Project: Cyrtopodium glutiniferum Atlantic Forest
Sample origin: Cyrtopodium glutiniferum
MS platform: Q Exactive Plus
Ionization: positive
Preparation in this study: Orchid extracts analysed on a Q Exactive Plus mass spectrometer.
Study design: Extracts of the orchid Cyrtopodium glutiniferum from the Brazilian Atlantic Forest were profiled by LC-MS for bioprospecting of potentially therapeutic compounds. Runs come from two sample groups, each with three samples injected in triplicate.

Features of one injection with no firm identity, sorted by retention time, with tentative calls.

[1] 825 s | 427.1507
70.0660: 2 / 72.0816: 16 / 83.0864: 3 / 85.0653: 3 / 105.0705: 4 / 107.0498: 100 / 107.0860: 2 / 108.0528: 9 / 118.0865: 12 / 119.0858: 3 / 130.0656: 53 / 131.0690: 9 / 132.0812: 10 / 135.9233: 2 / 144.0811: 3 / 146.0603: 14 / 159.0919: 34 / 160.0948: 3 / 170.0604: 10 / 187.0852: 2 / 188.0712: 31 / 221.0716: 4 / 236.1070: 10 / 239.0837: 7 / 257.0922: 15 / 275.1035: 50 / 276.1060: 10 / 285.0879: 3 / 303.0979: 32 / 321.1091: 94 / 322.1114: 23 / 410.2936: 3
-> Best ion formula, uncertain: C22H23N2O7+. Class: Carboxylic acids and derivatives.
Annotated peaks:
72.0816 = C4H10N+
107.0498 = C7H7O+
118.0865 = C5H12NO2+
130.0656 = C9H8N+
132.0812 = C9H10N+
146.0603 = C9H8NO+
159.0919 = C10H11N2+
170.0604 = C11H8NO+
188.0712 = C11H10NO2+
239.0837 = C14H11N2O2+
275.1035 = C14H15N2O4+
321.1091 = C15H17N2O6+

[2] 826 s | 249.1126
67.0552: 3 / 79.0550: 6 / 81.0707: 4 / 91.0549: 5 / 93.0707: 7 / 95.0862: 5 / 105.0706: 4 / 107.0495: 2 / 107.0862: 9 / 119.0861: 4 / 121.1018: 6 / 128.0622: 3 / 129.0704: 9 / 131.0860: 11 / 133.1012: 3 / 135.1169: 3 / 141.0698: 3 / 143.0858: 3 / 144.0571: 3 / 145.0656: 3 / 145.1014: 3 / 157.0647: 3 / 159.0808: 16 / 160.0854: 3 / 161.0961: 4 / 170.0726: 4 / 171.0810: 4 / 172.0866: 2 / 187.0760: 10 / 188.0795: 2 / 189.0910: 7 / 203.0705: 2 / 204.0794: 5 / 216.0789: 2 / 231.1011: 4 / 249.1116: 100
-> Precursor loses C2H6O to 203.0705, C2H4O2 to 189.0910. Low-mass fragments fit 171.0810 C12H11O+, 170.0726 C10H8N3+, 131.0860 C10H11+, 129.0704 C10H9+, 121.1018 C9H13+, 119.0861 C9H11+, 107.0862 C8H11+, 107.0495 C7H7O+, 105.0706 C8H9+, 95.0862 C7H11+, 93.0707 C7H9+, 91.0549 C7H7+, 81.0707 C6H9+, 79.0550 C6H7+. Possible markers: 91.0549 (benzyl or tropylium). Formula: undetermined. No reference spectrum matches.

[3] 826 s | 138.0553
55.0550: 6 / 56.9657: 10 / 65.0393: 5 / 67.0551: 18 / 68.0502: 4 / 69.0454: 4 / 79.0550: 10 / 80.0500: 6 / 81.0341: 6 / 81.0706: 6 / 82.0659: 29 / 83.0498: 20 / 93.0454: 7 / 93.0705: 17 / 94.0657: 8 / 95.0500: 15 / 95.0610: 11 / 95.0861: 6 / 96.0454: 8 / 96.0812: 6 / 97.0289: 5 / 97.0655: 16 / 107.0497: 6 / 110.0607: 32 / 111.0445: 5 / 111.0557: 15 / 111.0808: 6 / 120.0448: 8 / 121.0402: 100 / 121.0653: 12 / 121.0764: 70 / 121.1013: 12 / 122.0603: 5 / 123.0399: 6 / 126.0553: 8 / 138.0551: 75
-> Best ion formula, uncertain: C7H8NO2+. Much of the strong signal is not assigned to this ion.

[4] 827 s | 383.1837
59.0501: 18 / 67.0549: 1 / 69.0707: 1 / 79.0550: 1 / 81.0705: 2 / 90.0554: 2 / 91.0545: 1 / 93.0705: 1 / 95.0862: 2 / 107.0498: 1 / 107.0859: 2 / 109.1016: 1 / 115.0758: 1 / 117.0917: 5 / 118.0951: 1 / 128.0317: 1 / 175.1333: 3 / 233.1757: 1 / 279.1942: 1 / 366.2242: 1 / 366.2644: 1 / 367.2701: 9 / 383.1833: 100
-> Best ion formula, uncertain: C18H32KO6+. Another ion of the same compound would help confirm this.
Annotated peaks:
59.0501 = C3H7O+
81.0705 = C6H9+
93.0705 = C7H9+
95.0862 = C7H11+
107.0498 = C7H7O+
107.0859 = C8H11+
109.1016 = C8H13+
115.0758 = C6H11O2+
117.0917 = C6H13O2+
175.1333 = C9H19O3+
383.1833 = C18H32KO6+ (precursor)

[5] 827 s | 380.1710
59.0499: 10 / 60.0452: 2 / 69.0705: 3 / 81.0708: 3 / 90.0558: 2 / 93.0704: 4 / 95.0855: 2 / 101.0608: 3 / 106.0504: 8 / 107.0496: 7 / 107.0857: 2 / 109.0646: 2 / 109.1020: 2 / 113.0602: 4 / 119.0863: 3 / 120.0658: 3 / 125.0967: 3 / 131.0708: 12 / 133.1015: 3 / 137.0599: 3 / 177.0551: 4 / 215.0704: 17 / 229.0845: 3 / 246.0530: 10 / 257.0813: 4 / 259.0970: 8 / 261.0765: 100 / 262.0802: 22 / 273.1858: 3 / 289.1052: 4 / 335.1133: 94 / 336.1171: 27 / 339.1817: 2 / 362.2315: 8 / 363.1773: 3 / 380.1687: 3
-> Precursor loses C2H7N to 335.1133. Low-mass fragments fit 131.0708 C6H11O3+, 107.0496 C7H7O+, 106.0504 C3H8NO3+, 59.0499 C3H7O+. Formula: undetermined. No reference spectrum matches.

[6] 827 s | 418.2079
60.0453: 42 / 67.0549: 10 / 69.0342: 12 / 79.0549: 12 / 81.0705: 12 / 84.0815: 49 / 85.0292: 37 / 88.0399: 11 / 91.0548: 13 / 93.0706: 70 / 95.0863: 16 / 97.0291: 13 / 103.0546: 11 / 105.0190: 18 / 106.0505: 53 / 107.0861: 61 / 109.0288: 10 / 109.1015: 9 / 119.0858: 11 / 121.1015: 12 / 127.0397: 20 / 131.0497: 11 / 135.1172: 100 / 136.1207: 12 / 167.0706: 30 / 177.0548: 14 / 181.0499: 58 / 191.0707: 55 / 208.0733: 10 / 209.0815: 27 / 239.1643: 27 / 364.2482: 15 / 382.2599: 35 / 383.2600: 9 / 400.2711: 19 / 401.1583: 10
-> Best ion formula, uncertain: C19H32NO9+.
Annotated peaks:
67.0549 = C5H7+
69.0342 = C4H5O+
79.0549 = C6H7+
81.0705 = C6H9+
85.0292 = C4H5O2+
91.0548 = C7H7+
93.0706 = C7H9+
95.0863 = C7H11+
97.0291 = C5H5O2+
103.0546 = C8H7+
105.0190 = C3H5O4+
107.0861 = C8H11+
109.0288 = C6H5O2+
109.1015 = C8H13+
119.0858 = C9H11+
121.1015 = C9H13+
127.0397 = C6H7O3+
131.0497 = C9H7O+
135.1172 = C10H15+
167.0706 = C9H11O3+
177.0548 = C10H9O3+
181.0499 = C9H9O4+
191.0707 = C11H11O3+
208.0733 = C11H12O4+•
209.0815 = C11H13O4+

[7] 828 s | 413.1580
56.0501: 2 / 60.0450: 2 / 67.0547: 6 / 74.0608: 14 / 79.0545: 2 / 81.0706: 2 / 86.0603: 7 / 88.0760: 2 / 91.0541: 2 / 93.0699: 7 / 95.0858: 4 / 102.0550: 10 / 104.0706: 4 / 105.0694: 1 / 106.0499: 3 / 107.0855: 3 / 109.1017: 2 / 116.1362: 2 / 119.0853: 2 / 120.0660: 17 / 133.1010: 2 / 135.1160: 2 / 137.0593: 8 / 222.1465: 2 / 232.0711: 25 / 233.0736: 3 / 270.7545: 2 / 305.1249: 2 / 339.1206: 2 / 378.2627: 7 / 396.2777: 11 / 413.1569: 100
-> Ion C21H26NaO7+, likely [M+Na]+ of C21H26O7; structure open.

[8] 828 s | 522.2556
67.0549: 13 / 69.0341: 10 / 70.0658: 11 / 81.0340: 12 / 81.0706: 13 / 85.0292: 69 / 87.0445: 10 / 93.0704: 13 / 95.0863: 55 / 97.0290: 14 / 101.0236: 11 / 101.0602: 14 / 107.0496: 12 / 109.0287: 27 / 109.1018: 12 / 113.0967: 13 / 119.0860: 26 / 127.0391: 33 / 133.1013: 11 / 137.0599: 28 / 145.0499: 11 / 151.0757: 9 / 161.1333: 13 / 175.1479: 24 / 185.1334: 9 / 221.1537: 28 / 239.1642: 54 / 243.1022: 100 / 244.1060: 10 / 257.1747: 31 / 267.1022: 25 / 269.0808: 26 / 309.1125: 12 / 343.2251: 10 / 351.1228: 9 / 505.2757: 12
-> Ion C23H40NO12+, likely [M+NH4]+ of C23H36O12; structure open.
Annotated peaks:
67.0549 = C5H7+
69.0341 = C4H5O+
81.0340 = C5H5O+
81.0706 = C6H9+
85.0292 = C4H5O2+
87.0445 = C4H7O2+
93.0704 = C7H9+
95.0863 = C7H11+
97.0290 = C5H5O2+
101.0236 = C4H5O3+
101.0602 = C5H9O2+
107.0496 = C7H7O+
109.0287 = C6H5O2+
109.1018 = C8H13+
113.0967 = C7H13O+
119.0860 = C9H11+
127.0391 = C6H7O3+
133.1013 = C10H13+
137.0599 = C8H9O2+
145.0499 = C6H9O4+
151.0757 = C9H11O2+
161.1333 = C12H17+
185.1334 = C14H17+
243.1022 = C15H15O3+
267.1022 = C17H15O3+

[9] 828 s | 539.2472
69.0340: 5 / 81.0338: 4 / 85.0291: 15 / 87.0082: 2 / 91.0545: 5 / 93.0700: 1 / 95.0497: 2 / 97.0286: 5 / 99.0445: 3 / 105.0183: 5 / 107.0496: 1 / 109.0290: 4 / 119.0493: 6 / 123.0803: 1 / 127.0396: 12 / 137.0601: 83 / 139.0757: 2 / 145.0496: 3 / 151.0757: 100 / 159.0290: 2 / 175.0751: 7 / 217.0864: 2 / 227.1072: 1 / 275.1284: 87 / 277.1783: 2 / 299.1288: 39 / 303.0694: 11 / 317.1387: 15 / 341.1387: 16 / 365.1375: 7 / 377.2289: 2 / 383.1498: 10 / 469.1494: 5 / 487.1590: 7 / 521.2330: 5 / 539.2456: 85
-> Low-mass fragments fit 127.0396 C6H7O3+, 105.0183 C3H5O4+, 97.0286 C5H5O2+, 85.0291 C4H5O2+. Formula: undetermined. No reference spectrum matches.

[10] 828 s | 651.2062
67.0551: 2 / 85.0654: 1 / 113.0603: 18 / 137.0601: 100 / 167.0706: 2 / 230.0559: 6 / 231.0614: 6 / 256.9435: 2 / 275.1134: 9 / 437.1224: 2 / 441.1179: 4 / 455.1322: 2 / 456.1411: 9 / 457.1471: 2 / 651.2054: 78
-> Best ion formula, uncertain: C32H36NaO13+.
Annotated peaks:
113.0603 = C6H9O2+
137.0601 = C8H9O2+
275.1134 = C12H19O7+
651.2054 = C32H36NaO13+ (precursor)

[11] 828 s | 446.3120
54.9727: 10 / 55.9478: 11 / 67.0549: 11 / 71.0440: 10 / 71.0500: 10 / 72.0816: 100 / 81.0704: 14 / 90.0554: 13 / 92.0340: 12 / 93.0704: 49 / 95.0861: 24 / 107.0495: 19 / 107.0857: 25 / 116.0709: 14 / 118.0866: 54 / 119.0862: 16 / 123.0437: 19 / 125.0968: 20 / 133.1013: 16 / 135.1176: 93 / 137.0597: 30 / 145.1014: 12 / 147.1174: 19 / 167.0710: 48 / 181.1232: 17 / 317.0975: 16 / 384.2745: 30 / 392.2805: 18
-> Ion C23H44NO7+, likely [M+H]+ of C23H43NO7; structure open. This scan alone may not settle the call.
Annotated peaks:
67.0549 = C5H7+
71.0500 = C4H7O+
72.0816 = C4H10N+
81.0704 = C6H9+
90.0554 = C3H8NO2+
92.0340 = C2H6NO3+
93.0704 = C7H9+
95.0861 = C7H11+
107.0495 = C7H7O+
107.0857 = C8H11+
116.0709 = C5H10NO2+
118.0866 = C5H12NO2+
119.0862 = C9H11+
125.0968 = C8H13O+
133.1013 = C10H13+
135.1176 = C10H15+
137.0597 = C8H9O2+
145.1014 = C11H13+
147.1174 = C11H15+
167.0710 = C9H11O3+
181.1232 = C11H17O2+
392.2805 = C23H38NO4+ (3 H2O lost)

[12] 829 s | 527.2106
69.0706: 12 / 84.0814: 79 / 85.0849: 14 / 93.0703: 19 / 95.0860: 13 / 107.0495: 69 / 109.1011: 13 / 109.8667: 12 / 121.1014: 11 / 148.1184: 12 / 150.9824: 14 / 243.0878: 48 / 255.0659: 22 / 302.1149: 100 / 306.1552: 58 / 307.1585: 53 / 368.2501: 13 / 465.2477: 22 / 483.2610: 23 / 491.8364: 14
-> Low-mass fragments fit 121.1014 C9H13+, 107.0495 C7H7O+, 95.0860 C7H11+, 93.0703 C7H9+, 84.0814 C5H10N+, 69.0706 C5H9+. Possible markers: 84.0814 (lysine or pipecolate immonium). Formula: undetermined. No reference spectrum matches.

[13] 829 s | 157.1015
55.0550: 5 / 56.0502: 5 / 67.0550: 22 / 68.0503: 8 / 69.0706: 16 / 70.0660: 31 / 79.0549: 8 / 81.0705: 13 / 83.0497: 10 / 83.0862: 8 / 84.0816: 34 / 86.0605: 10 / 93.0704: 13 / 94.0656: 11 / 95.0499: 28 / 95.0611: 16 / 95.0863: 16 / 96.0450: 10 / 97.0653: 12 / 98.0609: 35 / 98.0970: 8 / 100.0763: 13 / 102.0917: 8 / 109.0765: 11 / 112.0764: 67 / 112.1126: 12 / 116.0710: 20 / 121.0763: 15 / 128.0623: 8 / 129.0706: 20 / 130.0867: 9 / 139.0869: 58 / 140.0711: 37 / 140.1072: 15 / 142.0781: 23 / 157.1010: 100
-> Precursor loses C2H4 to 129.0706, C6H6 to 79.0549. Low-mass fragments fit 129.0706 C10H9+, 79.0549 C6H7+, 69.0706 C5H9+, 67.0550 C5H7+, 55.0550 C4H7+. Formula: undetermined. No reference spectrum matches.

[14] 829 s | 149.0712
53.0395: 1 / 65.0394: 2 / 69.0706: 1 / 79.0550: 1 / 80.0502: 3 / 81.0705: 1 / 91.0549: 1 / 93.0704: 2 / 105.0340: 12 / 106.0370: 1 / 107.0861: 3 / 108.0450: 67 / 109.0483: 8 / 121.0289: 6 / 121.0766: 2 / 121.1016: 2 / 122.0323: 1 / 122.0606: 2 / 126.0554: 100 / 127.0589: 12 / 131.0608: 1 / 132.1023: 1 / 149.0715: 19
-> Best ion formula, uncertain: C8H9N2O+.

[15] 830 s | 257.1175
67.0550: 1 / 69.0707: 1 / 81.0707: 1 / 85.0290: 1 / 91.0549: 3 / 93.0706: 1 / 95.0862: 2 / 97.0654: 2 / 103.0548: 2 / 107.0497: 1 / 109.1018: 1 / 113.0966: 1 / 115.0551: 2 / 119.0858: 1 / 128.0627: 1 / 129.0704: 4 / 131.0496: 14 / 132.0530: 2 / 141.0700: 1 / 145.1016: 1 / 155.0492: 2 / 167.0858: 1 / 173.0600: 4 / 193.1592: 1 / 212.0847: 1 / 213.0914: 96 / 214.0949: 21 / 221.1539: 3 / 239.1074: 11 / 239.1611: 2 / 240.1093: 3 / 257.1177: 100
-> Ion C16H17O3+, likely [M+H]+ of C16H16O3; structure open.
Annotated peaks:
131.0496 = C9H7O+
213.0914 = C14H13O2+ (C2H4O lost)
239.1074 = C16H15O2+ (H2O lost)
257.1177 = C16H17O3+ (precursor)
